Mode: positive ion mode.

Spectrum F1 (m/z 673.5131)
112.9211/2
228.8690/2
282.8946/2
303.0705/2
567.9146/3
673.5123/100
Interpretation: Reads as inorganic or metal-containing ion. Estimated probability 0.65. RT 18 s.

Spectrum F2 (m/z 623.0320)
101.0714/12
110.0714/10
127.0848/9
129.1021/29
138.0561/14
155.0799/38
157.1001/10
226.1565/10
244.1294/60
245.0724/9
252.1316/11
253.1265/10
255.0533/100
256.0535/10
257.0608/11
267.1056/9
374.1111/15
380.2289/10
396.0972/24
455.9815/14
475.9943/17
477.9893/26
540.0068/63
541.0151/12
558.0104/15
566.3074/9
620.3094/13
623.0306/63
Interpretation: By mass alone: 129.1021 C6H13N2O+, 110.0714 C5H8N3+. No formula scored well. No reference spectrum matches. RT 41 s.

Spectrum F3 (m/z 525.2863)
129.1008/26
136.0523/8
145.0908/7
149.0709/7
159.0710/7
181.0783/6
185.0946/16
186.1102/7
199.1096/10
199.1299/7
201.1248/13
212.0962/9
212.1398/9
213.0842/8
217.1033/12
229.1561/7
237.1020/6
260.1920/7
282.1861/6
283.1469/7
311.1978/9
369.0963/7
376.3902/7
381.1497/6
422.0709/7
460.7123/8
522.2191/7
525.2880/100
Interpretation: No formula scored well. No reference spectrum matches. RT 182 s.

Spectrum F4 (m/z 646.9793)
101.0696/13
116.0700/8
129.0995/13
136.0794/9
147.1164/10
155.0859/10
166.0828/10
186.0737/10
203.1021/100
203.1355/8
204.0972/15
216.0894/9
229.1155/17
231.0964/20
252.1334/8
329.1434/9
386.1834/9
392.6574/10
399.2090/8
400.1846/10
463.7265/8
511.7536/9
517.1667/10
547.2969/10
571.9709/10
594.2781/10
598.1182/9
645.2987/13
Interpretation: By mass alone: 147.1164 C11H15+, 116.0700 C5H10NO2+. No formula scored well. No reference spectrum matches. RT 184 s.

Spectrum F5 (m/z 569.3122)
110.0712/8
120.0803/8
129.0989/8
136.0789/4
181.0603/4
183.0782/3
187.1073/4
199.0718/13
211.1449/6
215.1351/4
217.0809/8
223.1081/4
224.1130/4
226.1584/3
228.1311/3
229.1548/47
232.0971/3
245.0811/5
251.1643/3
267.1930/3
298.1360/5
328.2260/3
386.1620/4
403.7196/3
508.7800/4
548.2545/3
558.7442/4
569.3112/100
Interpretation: By mass alone: 120.0803 C8H10N+, 110.0712 C5H8N3+. No formula scored well. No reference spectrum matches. RT 195 s.

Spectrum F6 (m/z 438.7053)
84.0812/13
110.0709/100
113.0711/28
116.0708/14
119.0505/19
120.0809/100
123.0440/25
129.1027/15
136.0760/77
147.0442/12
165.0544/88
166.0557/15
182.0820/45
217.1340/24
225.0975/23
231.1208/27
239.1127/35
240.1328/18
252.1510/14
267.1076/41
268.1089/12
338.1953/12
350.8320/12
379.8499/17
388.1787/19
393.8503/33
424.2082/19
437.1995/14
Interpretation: By mass alone: 136.0760 C8H10NO+, 123.0440 C7H7O2+, 120.0809 C8H10N+, 116.0708 C5H10NO2+, 113.0711 C5H9N2O+, 110.0709 C5H8N3+. No formula scored well. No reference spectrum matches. RT 198 s.

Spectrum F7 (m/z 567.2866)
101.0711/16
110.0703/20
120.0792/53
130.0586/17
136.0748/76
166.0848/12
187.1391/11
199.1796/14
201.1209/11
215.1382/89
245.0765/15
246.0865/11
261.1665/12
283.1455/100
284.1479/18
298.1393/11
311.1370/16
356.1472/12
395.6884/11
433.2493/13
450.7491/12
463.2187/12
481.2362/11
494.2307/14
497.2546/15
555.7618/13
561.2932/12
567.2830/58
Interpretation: By mass alone: 101.0711 C4H9N2O+. No formula scored well. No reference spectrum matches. RT 208 s.

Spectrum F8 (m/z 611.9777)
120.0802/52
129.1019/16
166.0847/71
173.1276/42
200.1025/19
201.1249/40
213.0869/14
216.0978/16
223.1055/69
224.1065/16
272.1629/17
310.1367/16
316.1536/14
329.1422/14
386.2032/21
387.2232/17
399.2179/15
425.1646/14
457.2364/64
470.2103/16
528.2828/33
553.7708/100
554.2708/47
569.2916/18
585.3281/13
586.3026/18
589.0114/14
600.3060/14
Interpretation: By mass alone: 129.1019 C6H13N2O+, 120.0802 C8H10N+. No formula scored well. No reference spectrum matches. RT 212 s.

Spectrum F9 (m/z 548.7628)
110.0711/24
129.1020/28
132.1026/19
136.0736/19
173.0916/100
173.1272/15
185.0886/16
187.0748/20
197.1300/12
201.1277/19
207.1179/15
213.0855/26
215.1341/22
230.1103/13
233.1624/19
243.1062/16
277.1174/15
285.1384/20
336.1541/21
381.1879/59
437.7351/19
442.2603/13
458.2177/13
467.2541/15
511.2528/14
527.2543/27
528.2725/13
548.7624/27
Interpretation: By mass alone: 173.0916 C7H13N2O3+, 129.1020 C6H13N2O+, 110.0711 C5H8N3+. No formula scored well. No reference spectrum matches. RT 213 s.

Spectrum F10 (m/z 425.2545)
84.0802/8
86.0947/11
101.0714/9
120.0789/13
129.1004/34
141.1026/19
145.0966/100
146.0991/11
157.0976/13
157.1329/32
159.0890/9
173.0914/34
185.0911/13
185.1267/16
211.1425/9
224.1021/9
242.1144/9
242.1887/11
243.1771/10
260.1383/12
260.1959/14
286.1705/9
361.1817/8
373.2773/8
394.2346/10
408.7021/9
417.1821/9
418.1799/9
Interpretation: By mass alone: 173.0914 C7H13N2O3+, 157.1329 C8H17N2O+, 145.0966 C6H13N2O2+, 141.1026 C7H13N2O+, 84.0802 C5H10N+. No formula scored well. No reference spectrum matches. RT 216 s.

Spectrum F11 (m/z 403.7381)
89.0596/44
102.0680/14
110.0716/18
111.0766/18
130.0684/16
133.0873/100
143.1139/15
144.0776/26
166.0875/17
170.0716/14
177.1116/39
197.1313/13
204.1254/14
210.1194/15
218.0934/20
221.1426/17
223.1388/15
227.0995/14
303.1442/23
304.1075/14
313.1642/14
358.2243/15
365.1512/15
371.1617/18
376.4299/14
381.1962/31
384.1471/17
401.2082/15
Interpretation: By mass alone: 110.0716 C5H8N3+, 89.0596 C4H9O2+. No formula scored well. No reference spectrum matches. RT 222 s.

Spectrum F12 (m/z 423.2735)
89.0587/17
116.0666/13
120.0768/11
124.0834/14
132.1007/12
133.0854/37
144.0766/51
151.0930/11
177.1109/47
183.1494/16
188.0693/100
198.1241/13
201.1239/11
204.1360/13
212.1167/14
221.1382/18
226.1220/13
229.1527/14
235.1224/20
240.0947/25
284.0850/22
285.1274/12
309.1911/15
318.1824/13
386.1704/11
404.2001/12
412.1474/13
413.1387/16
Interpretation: By mass alone: 144.0766 C5H10N3O2+, 133.0854 C6H13O3+. No formula scored well. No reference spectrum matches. RT 225 s.

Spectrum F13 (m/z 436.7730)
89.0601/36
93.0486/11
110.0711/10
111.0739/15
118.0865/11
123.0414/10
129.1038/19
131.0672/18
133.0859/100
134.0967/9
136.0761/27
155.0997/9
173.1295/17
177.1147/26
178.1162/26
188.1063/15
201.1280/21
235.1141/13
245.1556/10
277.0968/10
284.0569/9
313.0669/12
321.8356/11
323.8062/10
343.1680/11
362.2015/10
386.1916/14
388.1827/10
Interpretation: By mass alone: 134.0967 C9H12N+, 133.0859 C6H13O3+, 118.0865 C5H12NO2+, 110.0711 C5H8N3+, 89.0601 C4H9O2+. No formula scored well. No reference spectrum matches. RT 227 s.

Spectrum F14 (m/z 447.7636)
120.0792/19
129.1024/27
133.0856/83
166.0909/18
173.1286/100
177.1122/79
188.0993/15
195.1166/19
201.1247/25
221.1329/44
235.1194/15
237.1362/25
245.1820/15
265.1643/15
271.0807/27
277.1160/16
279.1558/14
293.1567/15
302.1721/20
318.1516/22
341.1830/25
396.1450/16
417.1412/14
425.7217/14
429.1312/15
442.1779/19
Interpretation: By mass alone: 173.1286 C8H17N2O2+, 133.0856 C6H13O3+, 129.1024 C6H13N2O+. No formula scored well. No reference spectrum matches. RT 227 s.

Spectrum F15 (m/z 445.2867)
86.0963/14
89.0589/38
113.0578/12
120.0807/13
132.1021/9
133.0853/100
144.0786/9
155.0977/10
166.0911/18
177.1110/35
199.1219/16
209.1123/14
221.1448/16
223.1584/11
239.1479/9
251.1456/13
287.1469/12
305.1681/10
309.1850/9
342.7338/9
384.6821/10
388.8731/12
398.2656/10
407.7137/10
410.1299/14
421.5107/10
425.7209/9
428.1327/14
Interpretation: By mass alone: 133.0853 C6H13O3+, 132.1021 C6H14NO2+, 120.0807 C8H10N+, 86.0963 C5H12N+. No formula scored well. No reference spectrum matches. RT 228 s.

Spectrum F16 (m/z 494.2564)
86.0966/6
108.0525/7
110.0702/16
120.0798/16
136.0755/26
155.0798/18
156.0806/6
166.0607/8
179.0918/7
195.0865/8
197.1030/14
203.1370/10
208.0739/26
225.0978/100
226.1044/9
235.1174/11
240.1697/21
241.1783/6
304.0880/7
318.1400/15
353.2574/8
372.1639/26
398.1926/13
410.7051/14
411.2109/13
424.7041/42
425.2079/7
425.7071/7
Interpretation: By mass alone: 136.0755 C8H10NO+, 86.0966 C5H12N+. No formula scored well. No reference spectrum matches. RT 243 s.

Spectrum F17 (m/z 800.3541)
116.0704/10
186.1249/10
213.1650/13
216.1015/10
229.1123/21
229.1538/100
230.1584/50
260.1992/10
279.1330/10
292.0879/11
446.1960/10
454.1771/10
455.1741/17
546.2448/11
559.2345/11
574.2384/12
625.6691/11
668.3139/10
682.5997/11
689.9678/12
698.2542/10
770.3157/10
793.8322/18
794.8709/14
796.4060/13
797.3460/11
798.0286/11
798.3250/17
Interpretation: Mass differences fit C5H8O4 to 668.3139. By mass alone: 116.0704 C5H10NO2+. No formula scored well. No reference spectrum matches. RT 244 s.

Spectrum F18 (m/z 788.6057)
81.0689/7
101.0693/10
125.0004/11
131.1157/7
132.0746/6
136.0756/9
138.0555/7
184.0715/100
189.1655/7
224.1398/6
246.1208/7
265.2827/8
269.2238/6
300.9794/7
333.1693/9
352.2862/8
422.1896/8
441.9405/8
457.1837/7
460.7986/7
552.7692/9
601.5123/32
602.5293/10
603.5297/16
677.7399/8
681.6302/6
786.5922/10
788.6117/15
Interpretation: Ion formula probably C44H85NO8P+. What was isolated is the M+2 isotope of that ion. RT 349 s.

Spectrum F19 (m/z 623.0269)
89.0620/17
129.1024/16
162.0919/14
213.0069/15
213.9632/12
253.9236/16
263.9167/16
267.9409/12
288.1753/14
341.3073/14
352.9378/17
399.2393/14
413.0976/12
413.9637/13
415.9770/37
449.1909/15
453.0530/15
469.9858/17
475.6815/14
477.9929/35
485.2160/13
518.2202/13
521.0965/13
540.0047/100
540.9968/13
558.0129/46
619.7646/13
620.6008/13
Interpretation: Reads as inorganic or metal-containing ion. This scan alone may not settle the call. Estimated probability 0.72. RT 401 s.

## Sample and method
Organism: Homo sapiens
MS platform: maXis
Extract: ethyl acetate and methanol
Method: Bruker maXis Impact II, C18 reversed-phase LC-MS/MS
Material: sputum
Clinical group: cystic fibrosis
Dataset: Longitudinal CF Sputum Samples
Keywords: Cystic Fibrosis
